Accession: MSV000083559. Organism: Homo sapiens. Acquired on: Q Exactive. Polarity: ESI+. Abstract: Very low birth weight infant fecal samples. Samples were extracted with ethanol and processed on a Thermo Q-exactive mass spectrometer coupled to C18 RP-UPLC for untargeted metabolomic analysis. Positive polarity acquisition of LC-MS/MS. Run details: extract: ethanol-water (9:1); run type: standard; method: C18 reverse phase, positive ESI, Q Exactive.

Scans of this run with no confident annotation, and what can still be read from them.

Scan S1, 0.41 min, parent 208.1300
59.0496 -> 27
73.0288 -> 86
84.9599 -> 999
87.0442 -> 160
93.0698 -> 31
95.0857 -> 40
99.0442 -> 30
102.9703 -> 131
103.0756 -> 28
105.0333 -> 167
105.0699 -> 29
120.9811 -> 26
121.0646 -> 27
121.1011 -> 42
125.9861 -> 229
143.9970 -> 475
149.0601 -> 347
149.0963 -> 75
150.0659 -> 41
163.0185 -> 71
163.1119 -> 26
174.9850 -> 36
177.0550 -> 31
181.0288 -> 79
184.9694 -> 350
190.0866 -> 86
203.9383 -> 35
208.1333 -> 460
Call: By mass alone: 87.0442 C4H7O2+, 73.0288 C3H5O2+.

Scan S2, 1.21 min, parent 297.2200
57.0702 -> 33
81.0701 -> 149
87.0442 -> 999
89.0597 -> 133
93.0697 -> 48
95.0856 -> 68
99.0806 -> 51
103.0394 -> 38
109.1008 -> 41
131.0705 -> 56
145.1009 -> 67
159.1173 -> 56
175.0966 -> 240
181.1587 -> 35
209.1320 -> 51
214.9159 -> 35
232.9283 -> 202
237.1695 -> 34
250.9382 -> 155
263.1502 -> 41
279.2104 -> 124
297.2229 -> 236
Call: Precursor loses H2O to 279.2104. By mass alone: 159.1173 C12H15+, 145.1009 C11H13+, 95.0856 C7H11+, 89.0597 C4H9O2+, 87.0442 C4H7O2+, 81.0701 C6H9+.

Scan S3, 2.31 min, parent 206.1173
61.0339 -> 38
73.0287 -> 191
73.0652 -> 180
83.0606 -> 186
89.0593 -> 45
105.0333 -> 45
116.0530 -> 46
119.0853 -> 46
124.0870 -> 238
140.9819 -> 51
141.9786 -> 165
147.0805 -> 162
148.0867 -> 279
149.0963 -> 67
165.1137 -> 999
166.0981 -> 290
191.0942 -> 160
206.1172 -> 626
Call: Ion formula probably C12H16NO2+. This scan alone may not settle the call.

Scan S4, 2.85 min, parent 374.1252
59.0611 -> 166
90.9768 -> 82
182.1510 -> 65
253.9173 -> 78
282.0764 -> 288 <C16H12NO4+ (loss of C3H8O3)>
300.0862 -> 986 <C16H14NO5+ (loss of C3H6O2)>
301.0922 -> 128
314.0670 -> 772 <C16H12NO6+ (loss of C3H8O)>
328.1169 -> 271 <C18H18NO5+ (loss of CH2O2)>
346.0925 -> 999 <C17H16NO7+ (loss of C2H4)>
347.0959 -> 166
Call: Likely formula C19H19NO7 ([M+H]+, ion C19H20NO7+). Confidence 0.77.

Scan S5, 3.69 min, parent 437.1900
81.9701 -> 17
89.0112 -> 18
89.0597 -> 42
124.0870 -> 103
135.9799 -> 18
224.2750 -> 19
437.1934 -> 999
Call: Ion formula probably C24H30NaO6+. This scan alone may not settle the call. Confidence 0.68.

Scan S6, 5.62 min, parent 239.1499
51.9259 -> 20
59.0498 -> 43 <C3H7O+>
73.0288 -> 621 <C3H5O2+>
83.0856 -> 19
87.0442 -> 101 <C4H7O2+>
89.0599 -> 999 <C4H9O2+ from *CCOCCO>
90.9764 -> 26
100.1121 -> 30
105.0336 -> 45 <C7H5O+>
107.0698 -> 26
133.0862 -> 411 <C6H13O3+ from *CCOCCOCCO>
151.0972 -> 45 <C6H15O4+ from *OCCOCCOCCO>
163.0755 -> 37
175.0967 -> 22
177.1134 -> 40 <C8H17O4+ from *CCOCCOCCOCCO>
180.0378 -> 35
195.1231 -> 403 <C8H19O5+ (loss of C2H4O)>
205.1078 -> 33
223.1178 -> 49 <C9H19O6+ (loss of CH4)>
239.1511 -> 35 <C10H23O6+ precursor>
Call: [M+H]+ of C10H22O6, probably pentaethylene glycol, OCCOCCOCCOCCOCCO. Likely class: Organooxygen compounds. Confidence 0.88.
Chance of each structure for C10H22O6 [M+H]+: 0.88 pentaethylene glycol, OCCOCCOCCOCCOCCO | 0.12 other

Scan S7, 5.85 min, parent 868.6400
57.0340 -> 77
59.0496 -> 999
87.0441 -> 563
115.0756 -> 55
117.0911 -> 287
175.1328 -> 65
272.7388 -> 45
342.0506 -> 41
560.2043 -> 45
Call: By mass alone: 87.0441 C4H7O2+, 59.0496 C3H7O+, 57.0340 C3H5O+.
